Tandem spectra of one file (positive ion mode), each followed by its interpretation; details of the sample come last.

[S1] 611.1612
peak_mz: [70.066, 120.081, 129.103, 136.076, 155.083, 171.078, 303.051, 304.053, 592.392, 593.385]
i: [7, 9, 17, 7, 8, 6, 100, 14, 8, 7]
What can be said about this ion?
Low-mass fragments fit 120.081 C8H10N+, 70.066 C4H8N+. No confident formula. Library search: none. Retention 226 s.

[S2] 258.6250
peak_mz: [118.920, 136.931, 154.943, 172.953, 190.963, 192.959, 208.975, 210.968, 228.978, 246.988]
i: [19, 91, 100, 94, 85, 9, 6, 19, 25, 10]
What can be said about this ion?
Reads as inorganic or metal-containing ion. Retention 407 s.

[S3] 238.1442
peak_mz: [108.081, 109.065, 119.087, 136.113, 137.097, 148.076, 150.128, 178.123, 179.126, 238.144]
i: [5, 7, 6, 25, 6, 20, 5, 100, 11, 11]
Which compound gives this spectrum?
C13H20NO3+; most likely C13H19NO3 as [M+H]+. No structure assigned. Retention 326 s.
Assigned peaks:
  238.144 precursor
  178.123 C11H16NO+
  150.128 C10H16N+
  148.076 C9H10NO+
  137.097 C9H13O+
  136.113 C9H14N+
  119.087 C9H11+
  109.065 C7H9O+
  108.081 C7H10N+

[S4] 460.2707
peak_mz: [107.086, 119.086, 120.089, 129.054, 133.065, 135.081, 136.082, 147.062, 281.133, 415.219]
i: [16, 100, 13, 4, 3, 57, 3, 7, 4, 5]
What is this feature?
Low-mass fragments fit 135.081 C9H11O+, 119.086 C9H11+, 107.086 C8H11+. No confident formula. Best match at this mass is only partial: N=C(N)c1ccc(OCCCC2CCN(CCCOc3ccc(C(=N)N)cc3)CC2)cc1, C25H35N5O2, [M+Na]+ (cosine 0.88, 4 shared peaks). Retention 378 s.

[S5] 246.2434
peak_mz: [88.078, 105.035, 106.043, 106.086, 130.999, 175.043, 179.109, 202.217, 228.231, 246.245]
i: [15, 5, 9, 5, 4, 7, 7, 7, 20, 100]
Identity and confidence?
Ion formula C14H32NO2+; adduct and structure open. Retention 303 s.

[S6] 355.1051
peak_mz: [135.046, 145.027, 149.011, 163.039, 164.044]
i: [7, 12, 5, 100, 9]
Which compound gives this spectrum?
Best ion formula, uncertain: C16H19O9+. This ion alone may not settle the call. Retention 126 s.
Assigned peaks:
  163.039 C9H7O3+

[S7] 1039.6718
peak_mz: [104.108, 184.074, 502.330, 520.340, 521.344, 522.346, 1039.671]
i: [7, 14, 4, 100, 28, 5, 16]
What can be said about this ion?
Best ion formula, uncertain: C52H101N2O14P2+. A better scan would help confirm this. Some main peaks are unassigned, so the spectrum may be mixed. Retention 409 s.

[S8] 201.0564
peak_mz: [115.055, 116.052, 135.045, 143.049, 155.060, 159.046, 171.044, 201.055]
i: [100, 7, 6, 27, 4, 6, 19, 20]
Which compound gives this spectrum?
Ion formula C12H9O3+; adduct and structure open. Likely class: Benzodioxoles. Retention 366 s.
Assigned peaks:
  201.055 precursor
  171.044 C11H7O2+
  143.049 C10H7O+
  135.045 C8H7O2+
  115.055 C9H7+
Structure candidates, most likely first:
  Piperic Acid, O=C(O)C=CC=Cc1ccc2c(c1)OCO2 as [M+H-H2O]+: 30%
  4-(1,3-benzodioxol-5-ylmethylidene)cyclobut-2-en-1-one, O=C1C=CC1=Cc1ccc2c(c1)OCO2 as [M+H]+: 3%
  other: 67%

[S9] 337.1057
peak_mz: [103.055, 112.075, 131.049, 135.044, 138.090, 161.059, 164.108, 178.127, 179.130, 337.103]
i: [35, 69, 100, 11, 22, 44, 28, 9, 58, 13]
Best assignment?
Best ion formula, uncertain: C20H17O5+. A better scan would help confirm this. Retention 421 s.

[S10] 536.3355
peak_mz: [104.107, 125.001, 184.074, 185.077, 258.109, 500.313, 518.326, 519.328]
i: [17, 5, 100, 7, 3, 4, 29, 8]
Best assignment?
C26H51NO8P+; most likely C26H50NO8P as [M+H]+. No structure assigned. Likely class: Glycerophospholipids. Retention 346 s.
Assigned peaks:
  518.326 C26H49NO7P+
  184.074 C5H15NO4P+
  125.001 C2H6O4P+
  104.107 C5H14NO+

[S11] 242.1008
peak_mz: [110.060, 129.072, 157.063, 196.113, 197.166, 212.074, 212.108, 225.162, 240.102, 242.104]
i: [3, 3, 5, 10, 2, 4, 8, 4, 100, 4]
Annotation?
Likely calcium adduct ion: CaC9H20N3S+. Retention 37 s.

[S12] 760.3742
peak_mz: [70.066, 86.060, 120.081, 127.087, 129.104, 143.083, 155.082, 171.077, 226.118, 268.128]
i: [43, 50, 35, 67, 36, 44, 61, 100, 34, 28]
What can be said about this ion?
Low-mass fragments fit 171.077 C7H11N2O3+, 129.104 C6H13N2O+, 127.087 C6H11N2O+, 120.081 C8H10N+, 86.060 C4H8NO+, 70.066 C4H8N+. Commonly read as 120.081 (phenylalanine immonium), 70.066 (proline immonium), though other structures fit. No confident formula. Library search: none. Retention 213 s.

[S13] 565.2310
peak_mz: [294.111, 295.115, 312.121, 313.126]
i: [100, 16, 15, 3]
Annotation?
Best ion formula, uncertain: C32H34N2NaO6+. Retention 334 s.
Assigned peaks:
  312.121 C16H19NNaO4+
  294.111 C16H17NNaO3+

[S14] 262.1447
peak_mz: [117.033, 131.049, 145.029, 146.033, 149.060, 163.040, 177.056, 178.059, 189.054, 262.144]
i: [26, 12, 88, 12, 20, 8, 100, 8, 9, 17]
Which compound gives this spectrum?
Candidate ion formulas, none certain: C15H20NO3+ (45% of fragment height). If C15H20NO3+: main product ions: 177.056 C10H9O3+, 163.040 C9H7O3+, 149.060 C9H9O2+, 145.029 C9H5O2+. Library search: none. Retention 290 s.

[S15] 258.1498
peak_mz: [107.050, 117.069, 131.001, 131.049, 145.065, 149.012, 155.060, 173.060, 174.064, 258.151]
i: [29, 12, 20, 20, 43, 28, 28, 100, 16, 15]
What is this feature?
Best ion formula, uncertain: C16H20NO2+. A better scan would help confirm this. Retention 314 s.
Assigned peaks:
  258.151 precursor
  173.060 C11H9O2+
  145.065 C10H9O+
  131.049 C9H7O+
  107.050 C7H7O+

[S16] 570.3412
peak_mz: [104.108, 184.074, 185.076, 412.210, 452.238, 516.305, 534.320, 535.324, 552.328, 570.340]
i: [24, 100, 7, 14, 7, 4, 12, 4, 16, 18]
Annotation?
A weak lead: LPC 18:1;O3, C26H52NO10P, [M+H]+. Retention 273 s.
Assigned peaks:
  570.340 precursor
  534.320 C26H49NO8P+
  412.210 C17H35NO8P+
  184.074 C5H15NO4P+
  104.108 C5H14NO+

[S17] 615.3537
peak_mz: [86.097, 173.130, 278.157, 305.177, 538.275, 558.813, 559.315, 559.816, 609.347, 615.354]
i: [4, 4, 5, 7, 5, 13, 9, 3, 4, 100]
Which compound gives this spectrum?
Low-mass fragments fit 86.097 C5H12N+. Commonly read as 86.097 (leucine or isoleucine immonium), though other structures fit. No confident formula. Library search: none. Retention 267 s.

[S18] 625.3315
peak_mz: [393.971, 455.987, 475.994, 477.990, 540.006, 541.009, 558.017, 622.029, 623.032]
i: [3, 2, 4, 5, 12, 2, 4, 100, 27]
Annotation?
Best ion formula, uncertain: C30H46N6NaO7+. This ion alone may not settle the call. Some main peaks are unassigned, so the spectrum may be mixed. Retention 256 s.

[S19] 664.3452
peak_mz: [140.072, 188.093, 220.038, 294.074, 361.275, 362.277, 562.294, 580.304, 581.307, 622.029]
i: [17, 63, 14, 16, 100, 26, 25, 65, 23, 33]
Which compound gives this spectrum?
C31H55NO12P+; most likely C31H54NO12P as [M+H]+. No structure assigned. Retention 401 s.
Assigned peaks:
  562.294 C30H45NO7P+
  361.275 C23H37O3+
  294.074 C10H17NO7P+
  220.038 C7H11NO5P+
  188.093 C8H14NO4+
  140.072 C7H10NO2+
Structure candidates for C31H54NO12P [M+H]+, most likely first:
  CCCCCC=CCC=CCC=CCC=CCCCC(=O)OC(CO)COP(=O)(O)OCCNCC1(O)OCC(O)C(O)C1O (in silico): 13%
  CCCCCC=CCC=CCC=CCC=CCCCC(=O)OCC(O)COP(=O)(O)OCCNCC1(O)OCC(O)C(O)C1O (in silico): 6%
  other: 81%

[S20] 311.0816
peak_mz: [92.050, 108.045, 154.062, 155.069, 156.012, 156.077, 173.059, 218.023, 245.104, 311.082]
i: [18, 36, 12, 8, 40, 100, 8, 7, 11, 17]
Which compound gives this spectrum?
Likely Sulfadimethoxine, COc1cc(NS(=O)(=O)c2ccc(N)cc2)nc(OC)n1 (C12H14N4O4S, [M+H]+). Likely class: Benzene and substituted derivatives. Retention 262 s.
Assigned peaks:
  311.082 precursor
  245.104 C12H13N4O2+
  218.023 C6H8N3O4S+ (*S(=O)(=O)Nc1cc(OC)nc(OC)n1)
  156.077 C6H10N3O2+ (*Nc1cc(OC)nc(OC)n1)
  156.012 C6H6NO2S+ (*S(=O)(=O)c1ccc(N)cc1)
  154.062 C6H8N3O2+ (*Nc1cc(OC)nc(OC)n1)
  108.045 C6H6NO+
  92.050 C6H6N+ (*c1ccc(N)cc1)
Structure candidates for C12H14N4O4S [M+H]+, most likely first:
  Sulfadimethoxine, COc1cc(NS(=O)(=O)c2ccc(N)cc2)nc(OC)n1: 79%
  sulphamoprine, COc1cc(OC)nc(NS(=O)(=O)c2ccc(N)cc2)n1: 9%
  Sulfadoxine, COc1ncnc(NS(=O)(=O)c2ccc(N)cc2)c1OC: 5%
  other: 7%

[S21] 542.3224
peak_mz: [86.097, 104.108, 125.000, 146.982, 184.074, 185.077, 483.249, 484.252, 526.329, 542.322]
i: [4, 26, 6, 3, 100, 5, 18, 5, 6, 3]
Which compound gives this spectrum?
Best ion formula, uncertain: C26H50NNaO7P+. Likely class: Glycerophospholipids. Retention 410 s.
Assigned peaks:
  542.322 precursor
  483.249 C23H41NaO7P+
  104.108 C5H14NO+
  86.097 C5H12N+

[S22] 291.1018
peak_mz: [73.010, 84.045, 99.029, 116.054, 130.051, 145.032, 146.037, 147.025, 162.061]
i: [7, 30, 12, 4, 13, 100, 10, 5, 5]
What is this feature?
Tentatively CC=CSCC(NC(=O)CCC(N)C(=O)O)C(=O)O (C11H18N2O5S, [M+H]+). Likely class: Carboxylic acids and derivatives. Retention 62 s.
Assigned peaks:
  145.032 C6H9O2S+
  130.051 C5H8NO3+
  116.054 C5H10NS+
  84.045 C4H6NO+
  73.010 C3H5S+
Structure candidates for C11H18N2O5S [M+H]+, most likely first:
  CC=CSCC(NC(=O)CCC(N)C(=O)O)C(=O)O: 64%
  other: 36%

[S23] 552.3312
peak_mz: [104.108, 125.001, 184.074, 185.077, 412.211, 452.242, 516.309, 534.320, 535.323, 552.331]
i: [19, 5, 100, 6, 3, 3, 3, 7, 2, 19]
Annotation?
A weak lead: LPC 18:2;O2, C26H50NO9P, [M+H]+. Retention 318 s.
Assigned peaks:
  552.331 precursor
  534.320 C26H49NO8P+
  184.074 C5H15NO4P+
  125.001 C2H6O4P+
  104.108 C5H14NO+

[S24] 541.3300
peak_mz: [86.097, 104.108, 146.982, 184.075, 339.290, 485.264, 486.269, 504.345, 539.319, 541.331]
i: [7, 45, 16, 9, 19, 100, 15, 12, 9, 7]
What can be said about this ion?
Low-mass fragments fit 104.108 C5H14NO+, 86.097 C5H12N+. Commonly read as 104.108 (choline), though other structures fit. No confident formula. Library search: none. Retention 432 s.

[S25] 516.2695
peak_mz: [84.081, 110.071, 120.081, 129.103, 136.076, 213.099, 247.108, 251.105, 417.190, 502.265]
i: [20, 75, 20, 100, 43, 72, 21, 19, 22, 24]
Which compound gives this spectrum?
Low-mass fragments fit 136.076 C8H10NO+, 120.081 C8H10N+, 110.071 C5H8N3+, 84.081 C5H10N+. Commonly read as 136.076 (tyrosine immonium), 120.081 (phenylalanine immonium), 110.071 (histidine immonium), though other structures fit. No confident formula. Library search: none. Retention 234 s.

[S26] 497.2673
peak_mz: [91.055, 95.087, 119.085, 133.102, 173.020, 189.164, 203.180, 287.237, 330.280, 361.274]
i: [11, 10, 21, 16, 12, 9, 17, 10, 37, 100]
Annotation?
Low-mass fragments fit 133.102 C10H13+, 95.087 C7H11+, 91.055 C7H7+. No confident formula. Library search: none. Retention 408 s.

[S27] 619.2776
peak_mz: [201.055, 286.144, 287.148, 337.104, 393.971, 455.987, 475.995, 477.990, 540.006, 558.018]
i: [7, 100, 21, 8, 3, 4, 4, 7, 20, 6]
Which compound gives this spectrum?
Best ion formula, uncertain: C27H47NaO12P+. What was isolated is the M+2 isotope of that ion. Retention 365 s.

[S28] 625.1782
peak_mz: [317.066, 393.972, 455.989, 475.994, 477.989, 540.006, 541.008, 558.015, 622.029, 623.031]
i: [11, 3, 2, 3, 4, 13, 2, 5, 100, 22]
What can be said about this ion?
Ion formula C28H33O16+; adduct and structure open. Some main peaks are unassigned, so the spectrum may be mixed. Retention 239 s.

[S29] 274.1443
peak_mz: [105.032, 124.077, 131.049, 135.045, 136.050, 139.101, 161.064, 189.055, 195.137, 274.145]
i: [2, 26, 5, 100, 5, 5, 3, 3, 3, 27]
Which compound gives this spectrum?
Likely Piperamide-C5:1, O=C(C=CCCc1ccc2c(c1)OCO2)N1CCCC1 (C16H19NO3, [M+H]+). Likely class: Benzodioxoles. Retention 331 s.
Assigned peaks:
  274.145 precursor
  135.045 C8H7O2+ methylenedioxybenzyl or methoxybenzoyl
  131.049 C9H7O+
  124.077 C7H10NO+ (*C=CC(=O)N1CCCC1)
Structure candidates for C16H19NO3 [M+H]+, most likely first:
  Piperamide-C5:1, O=C(C=CCCc1ccc2c(c1)OCO2)N1CCCC1: 71%
  other: 29%

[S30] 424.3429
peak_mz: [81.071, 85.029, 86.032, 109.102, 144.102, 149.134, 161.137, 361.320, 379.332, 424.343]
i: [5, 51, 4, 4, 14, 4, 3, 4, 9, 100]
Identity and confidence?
Ion formula C25H46NO4+; adduct and structure open. Likely class: Fatty Acyls. Retention 430 s.
Assigned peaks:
  424.343 precursor
  144.102 C7H14NO2+
  109.102 C8H13+
  85.029 C4H5O2+
  81.071 C6H9+

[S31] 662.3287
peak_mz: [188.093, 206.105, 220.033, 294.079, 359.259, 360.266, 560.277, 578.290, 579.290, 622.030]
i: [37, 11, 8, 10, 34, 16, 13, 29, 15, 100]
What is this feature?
Best ion formula, uncertain: C31H53NO12P+. Retention 383 s.
Assigned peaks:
  578.290 C30H45NO8P+
  360.266 C19H39NO3P+
  359.259 C23H35O3+
  188.093 C8H14NO4+
Structure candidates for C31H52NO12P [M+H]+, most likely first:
  CCC=CCC=CCC=CCC=CCC=CCCCC(=O)OCC(O)COP(=O)(O)OCCNCC1(O)OCC(O)C(O)C1O (in silico): 11%
  CCC=CCC=CCC=CCC=CCC=CCCCC(=O)OC(CO)COP(=O)(O)OCCNCC1(O)OCC(O)C(O)C1O (in silico): 5%
  other: 84%

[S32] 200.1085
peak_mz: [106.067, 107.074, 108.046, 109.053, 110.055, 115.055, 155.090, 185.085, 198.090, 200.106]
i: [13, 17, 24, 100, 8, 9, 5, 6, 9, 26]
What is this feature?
Tentatively 3-(4-methylanilino)phenol, Cc1ccc(Nc2cccc(O)c2)cc1 or a related isomer (C13H13NO, [M+H]+). Likely class: Benzene and substituted derivatives. Retention 336 s.
Assigned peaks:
  200.106 precursor
  115.055 C9H7+
  109.053 C6H7NO+•
  108.046 C6H6NO+
  107.074 C7H9N+•

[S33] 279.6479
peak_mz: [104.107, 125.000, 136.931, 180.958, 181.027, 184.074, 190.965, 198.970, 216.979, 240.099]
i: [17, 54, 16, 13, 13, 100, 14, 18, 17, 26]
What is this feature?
Reads as inorganic or metal-containing ion. A better scan would help confirm this. Retention 403 s.

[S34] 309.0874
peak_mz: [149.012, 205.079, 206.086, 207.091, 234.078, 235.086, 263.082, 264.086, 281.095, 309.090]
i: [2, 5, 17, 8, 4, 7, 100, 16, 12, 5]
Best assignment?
Likely Flazin, O=C(O)c1cc2c([nH]c3ccccc32)c(-c2ccc(CO)o2)n1 (C17H12N2O4, [M+H]+). Likely class: Harmala alkaloids. Retention 274 s.
Assigned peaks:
  309.090 precursor
  263.082 C16H11N2O2+
  206.086 C14H10N2+•
Structure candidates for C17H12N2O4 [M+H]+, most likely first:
  Flazin, O=C(O)c1cc2c([nH]c3ccccc32)c(-c2ccc(CO)o2)n1: 81%
  other: 19%

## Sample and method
Source given for the study: food metagenome
Mass spectrometer: maXis
Preparation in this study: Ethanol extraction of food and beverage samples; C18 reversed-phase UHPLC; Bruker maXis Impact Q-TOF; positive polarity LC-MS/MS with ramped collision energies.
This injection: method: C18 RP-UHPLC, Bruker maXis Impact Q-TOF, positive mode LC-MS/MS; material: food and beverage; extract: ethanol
Project: Global Foodomics dataset 3500
Tags: food
Accession: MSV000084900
